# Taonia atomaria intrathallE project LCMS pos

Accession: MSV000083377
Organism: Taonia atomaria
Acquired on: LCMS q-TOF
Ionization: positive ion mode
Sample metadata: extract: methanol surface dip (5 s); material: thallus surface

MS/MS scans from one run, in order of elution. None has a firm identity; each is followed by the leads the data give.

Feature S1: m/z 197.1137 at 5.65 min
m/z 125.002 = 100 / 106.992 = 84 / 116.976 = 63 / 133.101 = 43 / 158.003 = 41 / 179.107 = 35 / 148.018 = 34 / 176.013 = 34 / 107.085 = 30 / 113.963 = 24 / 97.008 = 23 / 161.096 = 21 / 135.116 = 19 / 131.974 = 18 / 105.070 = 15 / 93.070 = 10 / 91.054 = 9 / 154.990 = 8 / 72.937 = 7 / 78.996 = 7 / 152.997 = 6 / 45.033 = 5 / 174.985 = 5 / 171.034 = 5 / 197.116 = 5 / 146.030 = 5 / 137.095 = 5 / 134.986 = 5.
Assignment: Ion formula probably C11H17O3+. This scan alone may not settle the call. Much of the strong signal is not assigned to this ion.

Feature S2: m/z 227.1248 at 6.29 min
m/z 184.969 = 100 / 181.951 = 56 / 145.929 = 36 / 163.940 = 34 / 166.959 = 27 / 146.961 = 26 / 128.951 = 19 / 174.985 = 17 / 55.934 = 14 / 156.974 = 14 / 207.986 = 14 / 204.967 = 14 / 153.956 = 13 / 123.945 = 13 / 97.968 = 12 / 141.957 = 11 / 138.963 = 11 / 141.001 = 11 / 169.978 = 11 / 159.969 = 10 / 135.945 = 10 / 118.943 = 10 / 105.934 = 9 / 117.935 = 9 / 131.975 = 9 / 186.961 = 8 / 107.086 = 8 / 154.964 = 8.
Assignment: Ion formula probably C10H20NaO4+. Much of the strong signal is not assigned to this ion.

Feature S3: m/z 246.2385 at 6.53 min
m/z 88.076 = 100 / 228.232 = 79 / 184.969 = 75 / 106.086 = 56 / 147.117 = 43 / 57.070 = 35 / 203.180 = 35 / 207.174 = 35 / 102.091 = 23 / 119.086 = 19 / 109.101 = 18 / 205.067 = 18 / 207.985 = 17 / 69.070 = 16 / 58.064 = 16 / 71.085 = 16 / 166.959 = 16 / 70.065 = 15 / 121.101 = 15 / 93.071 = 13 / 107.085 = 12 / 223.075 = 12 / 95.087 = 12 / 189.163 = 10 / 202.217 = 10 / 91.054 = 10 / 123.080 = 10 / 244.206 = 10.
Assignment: Ion C14H32NO2+, likely [M+H]+ of C14H31NO2; structure open. (p = 0.82).
Peak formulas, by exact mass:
228.232 = C14H30NO+
202.217 = C12H28NO+
109.101 = C8H13+
107.085 = C8H11+
106.086 = C4H12NO2+
102.091 = C5H12NO+
88.076 = C4H10NO+
71.085 = C5H11+
70.065 = C4H8N+
69.070 = C5H9+
58.064 = C3H8N+
57.070 = C4H9+

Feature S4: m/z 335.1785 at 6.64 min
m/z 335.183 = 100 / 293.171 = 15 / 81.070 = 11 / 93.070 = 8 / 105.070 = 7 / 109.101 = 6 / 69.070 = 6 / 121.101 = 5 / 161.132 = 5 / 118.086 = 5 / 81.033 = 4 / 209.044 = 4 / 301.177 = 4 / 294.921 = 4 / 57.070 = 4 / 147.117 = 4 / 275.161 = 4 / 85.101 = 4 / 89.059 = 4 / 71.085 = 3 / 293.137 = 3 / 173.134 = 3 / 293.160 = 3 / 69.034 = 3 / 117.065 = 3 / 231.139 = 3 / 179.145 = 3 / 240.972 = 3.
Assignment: Ion formula probably C17H28NaO5+. The call may need more than this one scan. (p = 0.61).
Peak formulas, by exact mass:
335.183 = precursor
293.171 = C15H26NaO4+
293.137 = C14H22NaO5+
275.161 = C15H24NaO3+
231.139 = C15H19O2+
161.132 = C12H17+
147.117 = C11H15+
109.101 = C8H13+
105.070 = C8H9+
93.070 = C7H9+
85.101 = C6H13+
81.070 = C6H9+
81.033 = C5H5O+
71.085 = C5H11+
69.070 = C5H9+
69.034 = C4H5O+
57.070 = C4H9+

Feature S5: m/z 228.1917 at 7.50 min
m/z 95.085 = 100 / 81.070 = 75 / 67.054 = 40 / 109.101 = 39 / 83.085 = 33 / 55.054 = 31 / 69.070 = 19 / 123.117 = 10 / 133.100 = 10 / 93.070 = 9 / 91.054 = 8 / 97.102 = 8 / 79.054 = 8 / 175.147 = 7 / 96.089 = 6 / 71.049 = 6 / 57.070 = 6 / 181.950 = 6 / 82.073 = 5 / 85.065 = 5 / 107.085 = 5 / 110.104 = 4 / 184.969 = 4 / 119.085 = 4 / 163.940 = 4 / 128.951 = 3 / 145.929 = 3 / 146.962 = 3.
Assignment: Ion formula probably C13H26NO2+. This scan alone may not settle the call. (p = 0.82).
Peak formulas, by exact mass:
175.147 = C13H19+
123.117 = C9H15+
119.085 = C9H11+
109.101 = C8H13+
107.085 = C8H11+
97.102 = C7H13+
95.085 = C7H11+
93.070 = C7H9+
91.054 = C7H7+
85.065 = C5H9O+
83.085 = C6H11+
81.070 = C6H9+
79.054 = C6H7+
71.049 = C4H7O+
69.070 = C5H9+
67.054 = C5H7+
57.070 = C4H9+
55.054 = C4H7+

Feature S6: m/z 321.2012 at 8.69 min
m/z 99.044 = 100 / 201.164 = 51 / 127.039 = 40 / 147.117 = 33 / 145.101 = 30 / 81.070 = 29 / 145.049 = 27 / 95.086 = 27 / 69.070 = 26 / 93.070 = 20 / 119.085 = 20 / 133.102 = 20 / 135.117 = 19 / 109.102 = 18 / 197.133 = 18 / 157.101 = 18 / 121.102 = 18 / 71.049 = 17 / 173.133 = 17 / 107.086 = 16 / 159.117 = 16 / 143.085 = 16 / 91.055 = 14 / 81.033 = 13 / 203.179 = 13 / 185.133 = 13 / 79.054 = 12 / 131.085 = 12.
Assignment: Ion formula probably C19H29O4+. The call may need more than this one scan. (p = 0.56).
Peak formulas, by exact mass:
203.179 = C15H23+
201.164 = C15H21+
185.133 = C14H17+
173.133 = C13H17+
159.117 = C12H15+
157.101 = C12H13+
147.117 = C11H15+
145.101 = C11H13+
145.049 = C6H9O4+
143.085 = C11H11+
135.117 = C10H15+
133.102 = C10H13+
131.085 = C10H11+
127.039 = C6H7O3+
119.085 = C9H11+
109.102 = C8H13+
107.086 = C8H11+
99.044 = C5H7O2+
95.086 = C7H11+
93.070 = C7H9+
91.055 = C7H7+
81.070 = C6H9+
81.033 = C5H5O+
79.054 = C6H7+
71.049 = C4H7O+
69.070 = C5H9+

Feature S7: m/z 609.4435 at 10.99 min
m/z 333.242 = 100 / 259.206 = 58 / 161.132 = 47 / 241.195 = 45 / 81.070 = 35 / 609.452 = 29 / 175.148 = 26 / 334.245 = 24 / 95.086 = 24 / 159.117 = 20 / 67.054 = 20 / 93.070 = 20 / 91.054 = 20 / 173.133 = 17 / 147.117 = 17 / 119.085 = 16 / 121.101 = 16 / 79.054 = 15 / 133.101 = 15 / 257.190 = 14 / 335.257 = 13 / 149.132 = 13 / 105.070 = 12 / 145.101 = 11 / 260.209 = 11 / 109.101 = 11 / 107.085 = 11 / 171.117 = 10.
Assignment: Ion formula probably C39H61O5+.
Peak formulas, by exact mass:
609.452 = precursor
333.242 = C21H33O3+
259.206 = C18H27O+
257.190 = C18H25O+
241.195 = C18H25+
175.148 = C13H19+
173.133 = C13H17+
171.117 = C13H15+
161.132 = C12H17+
159.117 = C12H15+
149.132 = C11H17+
147.117 = C11H15+
145.101 = C11H13+
133.101 = C10H13+
119.085 = C9H11+
109.101 = C8H13+
107.085 = C8H11+
105.070 = C8H9+
95.086 = C7H11+
93.070 = C7H9+
91.054 = C7H7+
81.070 = C6H9+
79.054 = C6H7+
67.054 = C5H7+

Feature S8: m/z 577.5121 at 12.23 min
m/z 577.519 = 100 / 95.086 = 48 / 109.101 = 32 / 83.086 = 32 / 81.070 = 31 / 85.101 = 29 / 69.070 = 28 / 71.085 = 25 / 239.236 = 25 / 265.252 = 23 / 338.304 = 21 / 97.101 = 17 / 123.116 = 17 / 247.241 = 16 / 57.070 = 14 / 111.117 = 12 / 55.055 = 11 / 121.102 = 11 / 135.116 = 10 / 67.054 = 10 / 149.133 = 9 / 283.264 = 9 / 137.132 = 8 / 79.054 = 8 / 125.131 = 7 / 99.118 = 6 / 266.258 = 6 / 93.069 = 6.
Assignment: Ion formula probably C37H69O4+.
Peak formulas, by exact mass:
577.519 = precursor
265.252 = C18H33O+
247.241 = C18H31+
149.133 = C11H17+
137.132 = C10H17+
135.116 = C10H15+
111.117 = C8H15+
109.101 = C8H13+
97.101 = C7H13+
95.086 = C7H11+
93.069 = C7H9+
85.101 = C6H13+
83.086 = C6H11+
81.070 = C6H9+
79.054 = C6H7+
71.085 = C5H11+
69.070 = C5H9+
67.054 = C5H7+
57.070 = C4H9+
55.055 = C4H7+

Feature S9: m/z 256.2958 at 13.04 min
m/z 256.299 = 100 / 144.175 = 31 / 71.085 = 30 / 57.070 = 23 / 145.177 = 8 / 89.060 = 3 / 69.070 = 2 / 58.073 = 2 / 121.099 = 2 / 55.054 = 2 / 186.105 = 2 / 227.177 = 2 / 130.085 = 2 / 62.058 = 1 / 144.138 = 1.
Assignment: Ion formula probably C17H38N+. (p = 0.80).
Peak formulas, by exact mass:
256.299 = precursor
144.175 = C9H22N+
71.085 = C5H11+
69.070 = C5H9+
57.070 = C4H9+
55.054 = C4H7+
